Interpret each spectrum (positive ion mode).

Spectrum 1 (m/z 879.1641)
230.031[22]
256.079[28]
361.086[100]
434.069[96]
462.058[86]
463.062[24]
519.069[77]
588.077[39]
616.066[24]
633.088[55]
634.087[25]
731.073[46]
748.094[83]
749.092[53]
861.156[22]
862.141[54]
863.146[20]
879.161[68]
Neutral losses: NH3 to 862.141, H2O to 861.156. RT = 149 s

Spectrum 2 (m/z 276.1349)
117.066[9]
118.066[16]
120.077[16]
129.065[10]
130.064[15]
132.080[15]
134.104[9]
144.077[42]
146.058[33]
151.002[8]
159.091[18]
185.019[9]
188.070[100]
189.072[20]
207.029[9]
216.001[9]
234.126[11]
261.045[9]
Tentative composition C14H18N3O3+. RT = 120 s.
Chance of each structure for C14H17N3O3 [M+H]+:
  Alanyl-tryptophan, CC(N)C(=O)NC(Cc1c[nH]c2ccccc12)C(=O)O: 40%
  CNCC(=O)NC(Cc1c[nH]c2ccccc12)C(=O)O: 6%
  tryptophylalanine, CC(NC(=O)C(N)Cc1c[nH]c2ccccc12)C(=O)O: 3%
  other: 51%
Fragment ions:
  188.070 C11H10NO2+ loss of C3H8N2O
  159.091 C10H11N2+
  144.077 C5H10N3O2+
  132.080 C9H10N+
  130.064 C9H8N+
  129.065 C5H9N2O2+
  120.077 C3H10N3O2+
  118.066 C8H8N+
  117.066 C4H9N2O2+

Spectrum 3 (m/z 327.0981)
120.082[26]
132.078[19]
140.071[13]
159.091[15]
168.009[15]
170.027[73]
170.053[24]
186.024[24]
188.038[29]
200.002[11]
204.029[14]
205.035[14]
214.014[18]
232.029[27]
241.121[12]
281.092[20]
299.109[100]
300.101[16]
Neutral losses: CH2O2 to 281.092. Low-mass fragments fit 159.091 C10H11N2+, 140.071 C7H10NO2+. RT = 63 s

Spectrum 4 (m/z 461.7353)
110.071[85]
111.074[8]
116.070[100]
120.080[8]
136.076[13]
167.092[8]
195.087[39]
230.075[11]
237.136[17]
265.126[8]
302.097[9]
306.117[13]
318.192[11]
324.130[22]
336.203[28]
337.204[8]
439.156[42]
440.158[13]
Low-mass fragments fit 120.080 C8H10N+, 116.070 C5H10NO2+. RT = 138 s

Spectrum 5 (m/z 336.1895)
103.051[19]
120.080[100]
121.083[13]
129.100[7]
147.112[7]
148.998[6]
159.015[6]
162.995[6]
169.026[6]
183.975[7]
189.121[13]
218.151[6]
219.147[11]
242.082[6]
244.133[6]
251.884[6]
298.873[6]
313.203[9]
C17H26N3O4+; most likely C17H25N3O4 as [M+H]+. No structure assigned. RT = 123 s.
Chance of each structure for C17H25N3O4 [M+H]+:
  Phe-Ala-Val, CC(NC(=O)C(N)Cc1ccccc1)C(=O)NC(C(=O)O)C(C)C: 5%
  Phe-Gly-Ile, CCC(C)C(NC(=O)CNC(=O)C(N)Cc1ccccc1)C(=O)O: 5%
  Phe-Val-Ala, CC(NC(=O)C(NC(=O)C(N)Cc1ccccc1)C(C)C)C(=O)O: 4%
  other: 86%
Fragment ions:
  244.133 C15H18NO2+ loss of C2H8N2O2
  219.147 C13H19N2O+
  189.121 C8H17N2O3+
  147.112 C6H15N2O2+
  120.080 C8H10N+

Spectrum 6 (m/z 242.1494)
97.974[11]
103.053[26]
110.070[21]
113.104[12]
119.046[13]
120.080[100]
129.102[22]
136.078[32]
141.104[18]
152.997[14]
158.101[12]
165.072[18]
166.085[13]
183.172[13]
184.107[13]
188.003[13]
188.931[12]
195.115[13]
Composition C11H20N3O3+; not identified further. This ion alone may not settle the call. RT = 33 s

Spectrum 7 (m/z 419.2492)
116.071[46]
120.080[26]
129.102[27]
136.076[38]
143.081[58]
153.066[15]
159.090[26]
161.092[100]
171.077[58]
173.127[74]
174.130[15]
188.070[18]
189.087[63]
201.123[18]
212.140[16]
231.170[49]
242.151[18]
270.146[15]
[M+H]+ of C18H34N4O7; a weak lead is CC(C)CC(NC(=O)C(NC(=O)C(NC(=O)C(N)CO)C(C)O)C(C)C)C(=O)O or something close to it. RT = 139 s.
Chance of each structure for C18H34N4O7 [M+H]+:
  CC(C)CC(NC(=O)C(NC(=O)C(NC(=O)C(N)CO)C(C)O)C(C)C)C(=O)O: 21%
  CCC(C)C(NC(=O)C(NC(=O)C(NC(=O)C(N)CO)C(C)O)C(C)C)C(=O)O (in silico): 4%
  other: 75%
Fragment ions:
  242.151 C16H20NO+
  231.170 C11H23N2O3+
  201.123 C9H17N2O3+
  189.087 C7H13N2O4+
  188.070 C11H10NO2+
  173.127 C8H17N2O2+
  171.077 C7H11N2O3+
  161.092 C6H13N2O3+
  159.090 C10H11N2+
  153.066 C7H9N2O2+
  143.081 C6H11N2O2+
  136.076 C8H10NO+
  129.102 C6H13N2O+
  120.080 C8H10N+
  116.071 C5H10NO2+

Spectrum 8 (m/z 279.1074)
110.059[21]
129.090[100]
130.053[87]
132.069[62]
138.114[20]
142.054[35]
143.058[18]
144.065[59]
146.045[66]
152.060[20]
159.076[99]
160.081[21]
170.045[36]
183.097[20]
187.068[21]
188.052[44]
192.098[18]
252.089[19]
Low-mass fragments fit 144.065 C6H10NO3+. Ranked ion formulas (unconfirmed): C12H15N4O4+ 0.17. RT = 143 s

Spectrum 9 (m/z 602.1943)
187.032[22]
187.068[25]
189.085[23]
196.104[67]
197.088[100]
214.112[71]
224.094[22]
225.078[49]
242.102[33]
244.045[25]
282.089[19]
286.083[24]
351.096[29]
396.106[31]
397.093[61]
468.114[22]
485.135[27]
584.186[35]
Neutral losses: H2O to 584.186. RT = 145 s

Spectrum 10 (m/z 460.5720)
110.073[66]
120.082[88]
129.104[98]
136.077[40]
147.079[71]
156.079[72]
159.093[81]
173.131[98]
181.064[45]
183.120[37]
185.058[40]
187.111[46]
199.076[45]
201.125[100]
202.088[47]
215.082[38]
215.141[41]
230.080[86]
No annotation. RT = 142 s

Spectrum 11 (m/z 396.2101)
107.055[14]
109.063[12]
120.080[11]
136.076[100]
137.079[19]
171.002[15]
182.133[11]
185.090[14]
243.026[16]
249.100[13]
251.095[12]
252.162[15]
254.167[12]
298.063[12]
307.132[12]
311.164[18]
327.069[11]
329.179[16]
Low-mass fragments fit 136.076 C8H10NO+, 120.080 C8H10N+. RT = 107 s

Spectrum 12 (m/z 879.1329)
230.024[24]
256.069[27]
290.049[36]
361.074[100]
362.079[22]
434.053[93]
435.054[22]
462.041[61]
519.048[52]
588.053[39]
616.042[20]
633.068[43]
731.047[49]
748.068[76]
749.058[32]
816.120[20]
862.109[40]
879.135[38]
Neutral losses: NH3 to 862.109. RT = 151 s

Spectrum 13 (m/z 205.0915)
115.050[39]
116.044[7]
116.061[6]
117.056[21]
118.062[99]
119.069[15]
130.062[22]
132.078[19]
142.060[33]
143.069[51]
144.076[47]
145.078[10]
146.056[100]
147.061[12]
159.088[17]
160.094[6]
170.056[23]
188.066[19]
Neutral losses: NH3 to 188.066. Low-mass fragments fit 142.060 C5H8N3O2+, 115.050 C4H7N2O2+. RT = 55 s

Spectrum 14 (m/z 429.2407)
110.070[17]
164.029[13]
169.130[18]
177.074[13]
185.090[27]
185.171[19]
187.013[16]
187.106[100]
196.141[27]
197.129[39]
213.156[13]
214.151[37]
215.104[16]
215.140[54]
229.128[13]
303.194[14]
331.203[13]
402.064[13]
No confident match or formula. RT = 81 s

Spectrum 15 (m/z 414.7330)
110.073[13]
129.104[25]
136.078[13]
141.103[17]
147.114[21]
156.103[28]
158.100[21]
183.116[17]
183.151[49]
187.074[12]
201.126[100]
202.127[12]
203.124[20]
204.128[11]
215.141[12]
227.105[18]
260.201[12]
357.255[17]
Low-mass fragments fit 156.103 C8H14NO2+, 141.103 C7H13N2O+. RT = 142 s

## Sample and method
Organism: Homo sapiens
Acquired on: maXis
Preparation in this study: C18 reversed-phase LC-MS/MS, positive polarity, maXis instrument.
Method: C18 LC-MS/MS, positive mode, maXis
Clinical group: inflammatory bowel disease
Material: stool
Study: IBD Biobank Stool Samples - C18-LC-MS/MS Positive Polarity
